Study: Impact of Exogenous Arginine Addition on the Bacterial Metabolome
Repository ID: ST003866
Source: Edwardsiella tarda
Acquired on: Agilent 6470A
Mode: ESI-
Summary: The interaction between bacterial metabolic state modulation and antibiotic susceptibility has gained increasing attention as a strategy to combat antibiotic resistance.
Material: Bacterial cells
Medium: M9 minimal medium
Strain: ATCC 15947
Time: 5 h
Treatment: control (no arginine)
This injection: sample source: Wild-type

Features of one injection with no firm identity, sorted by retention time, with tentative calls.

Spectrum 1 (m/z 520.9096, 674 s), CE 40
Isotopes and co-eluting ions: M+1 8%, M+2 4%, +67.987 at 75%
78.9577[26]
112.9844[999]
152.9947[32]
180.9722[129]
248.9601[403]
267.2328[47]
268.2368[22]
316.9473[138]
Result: Likely inorganic or metal-containing ion.

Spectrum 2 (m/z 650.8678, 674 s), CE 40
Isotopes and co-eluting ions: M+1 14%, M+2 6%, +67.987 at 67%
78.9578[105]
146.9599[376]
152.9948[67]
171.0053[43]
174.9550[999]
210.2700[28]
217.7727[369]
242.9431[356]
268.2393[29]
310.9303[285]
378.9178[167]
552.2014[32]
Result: Likely inorganic or metal-containing ion.

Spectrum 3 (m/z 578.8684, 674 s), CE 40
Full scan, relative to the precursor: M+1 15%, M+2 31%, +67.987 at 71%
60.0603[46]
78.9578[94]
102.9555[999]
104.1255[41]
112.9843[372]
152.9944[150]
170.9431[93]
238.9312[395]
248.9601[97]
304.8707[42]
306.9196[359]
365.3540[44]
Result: Likely inorganic or metal-containing ion.

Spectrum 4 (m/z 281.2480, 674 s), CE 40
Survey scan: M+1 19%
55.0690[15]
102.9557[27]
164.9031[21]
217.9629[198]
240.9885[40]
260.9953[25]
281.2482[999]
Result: Tentative composition C18H33O2-. May be an in-source fragment.

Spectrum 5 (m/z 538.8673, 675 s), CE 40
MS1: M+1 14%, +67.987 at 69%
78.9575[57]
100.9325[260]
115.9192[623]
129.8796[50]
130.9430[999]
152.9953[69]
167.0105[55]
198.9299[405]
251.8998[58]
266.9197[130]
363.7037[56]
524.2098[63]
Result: Likely inorganic or metal-containing ion.

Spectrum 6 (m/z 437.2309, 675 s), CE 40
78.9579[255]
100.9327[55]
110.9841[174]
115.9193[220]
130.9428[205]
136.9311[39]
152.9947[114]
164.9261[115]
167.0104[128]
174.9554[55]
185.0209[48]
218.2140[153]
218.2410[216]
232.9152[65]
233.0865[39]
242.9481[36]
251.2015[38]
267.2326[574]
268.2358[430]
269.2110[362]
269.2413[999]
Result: Tentative composition C20H38O8P-. This ion alone may not settle the call. The spectrum may be mixed.
Fragment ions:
269.2110: C16H29O3-
267.2326: C17H31O2-
185.0209: C4H10O6P-
167.0104: C4H8O5P-
152.9947: C3H6O5P-
110.9841: CH4O4P-
78.9579: O3P-

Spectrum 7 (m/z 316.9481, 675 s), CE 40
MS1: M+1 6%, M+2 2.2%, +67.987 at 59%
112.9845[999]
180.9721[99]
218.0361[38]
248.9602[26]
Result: Probably not a sample metabolite as such: salt cluster ion, C5HO6F6Na2-.

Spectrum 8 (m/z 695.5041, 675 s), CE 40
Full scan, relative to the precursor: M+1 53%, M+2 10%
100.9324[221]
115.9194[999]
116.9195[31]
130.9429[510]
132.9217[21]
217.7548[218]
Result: Likely inorganic or metal-containing ion.

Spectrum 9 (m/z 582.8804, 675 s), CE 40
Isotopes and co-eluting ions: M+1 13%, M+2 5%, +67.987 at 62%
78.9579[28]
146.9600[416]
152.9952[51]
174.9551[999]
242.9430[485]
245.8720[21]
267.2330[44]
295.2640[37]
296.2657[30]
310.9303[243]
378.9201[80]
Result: Likely inorganic or metal-containing ion.

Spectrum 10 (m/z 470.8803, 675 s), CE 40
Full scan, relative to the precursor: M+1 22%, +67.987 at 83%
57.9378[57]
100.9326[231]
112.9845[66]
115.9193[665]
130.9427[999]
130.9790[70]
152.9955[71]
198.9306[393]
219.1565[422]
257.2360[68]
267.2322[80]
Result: Likely inorganic or metal-containing ion.

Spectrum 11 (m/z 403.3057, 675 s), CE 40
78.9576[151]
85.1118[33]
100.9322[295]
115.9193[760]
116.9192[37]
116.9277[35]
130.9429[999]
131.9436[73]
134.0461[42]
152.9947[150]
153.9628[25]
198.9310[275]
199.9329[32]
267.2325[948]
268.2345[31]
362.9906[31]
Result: Tentative composition C22H43O6-. Much of the strong signal is not assigned to this ion. The spectrum may be mixed.

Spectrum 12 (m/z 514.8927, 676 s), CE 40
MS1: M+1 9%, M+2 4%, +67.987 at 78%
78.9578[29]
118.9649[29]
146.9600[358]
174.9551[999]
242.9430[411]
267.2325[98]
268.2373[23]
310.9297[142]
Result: Likely inorganic or metal-containing ion.

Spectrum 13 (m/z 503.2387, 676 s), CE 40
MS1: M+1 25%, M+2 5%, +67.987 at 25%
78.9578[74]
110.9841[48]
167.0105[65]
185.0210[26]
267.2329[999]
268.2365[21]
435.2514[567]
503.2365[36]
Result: Likely the lipid LPA 18:1 (C21H41O7P, [M-H+HCOONa]-). This ion alone may not settle the call.
Fragment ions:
503.2365: C22H41NaO9P- precursor
435.2514: C21H40O7P- (CHNaO2 lost)
267.2329: C17H31O2-
78.9578: O3P-

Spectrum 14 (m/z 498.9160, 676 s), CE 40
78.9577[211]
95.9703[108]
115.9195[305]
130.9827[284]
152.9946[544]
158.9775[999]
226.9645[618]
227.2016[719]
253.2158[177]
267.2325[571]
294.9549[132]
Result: Likely inorganic or metal-containing ion. The spectrum may be mixed.

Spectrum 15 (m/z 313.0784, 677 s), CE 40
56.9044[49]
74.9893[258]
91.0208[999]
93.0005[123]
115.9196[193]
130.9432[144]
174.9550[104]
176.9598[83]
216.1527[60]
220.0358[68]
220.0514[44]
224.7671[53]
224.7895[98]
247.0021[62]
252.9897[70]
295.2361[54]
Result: Tentative formulas, best first: C14H12F3N2O3- (score 0.15, explains 42%). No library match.
